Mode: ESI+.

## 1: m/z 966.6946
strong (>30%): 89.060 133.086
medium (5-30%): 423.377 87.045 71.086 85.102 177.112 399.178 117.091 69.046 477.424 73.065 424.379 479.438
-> By mass alone: 133.086 C6H13O3+, 117.091 C6H13O2+, 89.060 C4H9O2+, 87.045 C4H7O2+, 85.102 C6H13+, 73.065 C4H9O+, 71.086 C5H11+, 69.046 C3H5N2+. tR 1286 s.

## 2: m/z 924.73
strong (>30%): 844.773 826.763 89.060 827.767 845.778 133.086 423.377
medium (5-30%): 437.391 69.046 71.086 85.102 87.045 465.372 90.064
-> By mass alone: 133.086 C6H13O3+, 89.060 C4H9O2+, 87.045 C4H7O2+, 85.102 C6H13+, 69.046 C3H5N2+. tR 1284 s.

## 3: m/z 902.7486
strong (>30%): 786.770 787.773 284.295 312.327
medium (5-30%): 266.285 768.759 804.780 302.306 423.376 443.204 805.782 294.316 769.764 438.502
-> No confident match or formula. tR 1283 s.

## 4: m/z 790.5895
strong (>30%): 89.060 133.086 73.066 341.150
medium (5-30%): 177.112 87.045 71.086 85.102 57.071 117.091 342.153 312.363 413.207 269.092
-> By mass alone: 133.086 C6H13O3+, 117.091 C6H13O2+, 89.060 C4H9O2+, 87.045 C4H7O2+, 85.102 C6H13+, 73.066 C4H9O+, 71.086 C5H11+, 57.071 C4H9+. tR 1285 s.

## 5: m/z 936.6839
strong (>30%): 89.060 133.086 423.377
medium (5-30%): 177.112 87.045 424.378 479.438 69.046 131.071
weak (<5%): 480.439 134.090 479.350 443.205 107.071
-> By mass alone: 133.086 C6H13O3+, 131.071 C6H11O3+, 89.060 C4H9O2+, 87.045 C4H7O2+, 69.046 C3H5N2+. tR 1283 s.

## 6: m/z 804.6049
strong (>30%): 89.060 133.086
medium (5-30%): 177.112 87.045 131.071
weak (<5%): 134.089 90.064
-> By mass alone: 133.086 C6H13O3+, 131.071 C6H11O3+, 89.060 C4H9O2+, 87.045 C4H7O2+. tR 1285 s.

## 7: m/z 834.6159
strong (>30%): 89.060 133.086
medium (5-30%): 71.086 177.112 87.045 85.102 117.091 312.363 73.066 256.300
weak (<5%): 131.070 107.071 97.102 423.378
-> By mass alone: 133.086 C6H13O3+, 117.091 C6H13O2+, 89.060 C4H9O2+, 87.045 C4H7O2+, 85.102 C6H13+, 73.066 C4H9O+, 71.086 C5H11+. tR 1285 s.

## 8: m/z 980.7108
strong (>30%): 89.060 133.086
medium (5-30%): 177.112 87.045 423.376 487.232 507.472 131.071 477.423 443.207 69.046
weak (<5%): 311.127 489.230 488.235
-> By mass alone: 133.086 C6H13O3+, 131.071 C6H11O3+, 89.060 C4H9O2+, 87.045 C4H7O2+, 69.046 C3H5N2+. tR 1284 s.

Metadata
Organism: Nostoc punctiforme
Instrument: Q Exactive
Preparation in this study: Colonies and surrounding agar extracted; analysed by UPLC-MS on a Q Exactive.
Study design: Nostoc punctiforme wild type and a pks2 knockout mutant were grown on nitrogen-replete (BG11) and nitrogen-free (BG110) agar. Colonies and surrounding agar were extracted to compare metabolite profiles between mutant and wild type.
Sample: strain: ATCC 29133 (PCC 73102); genotype: pks2 knockout
Dataset: Nostoc punctiforme ATCC 29133
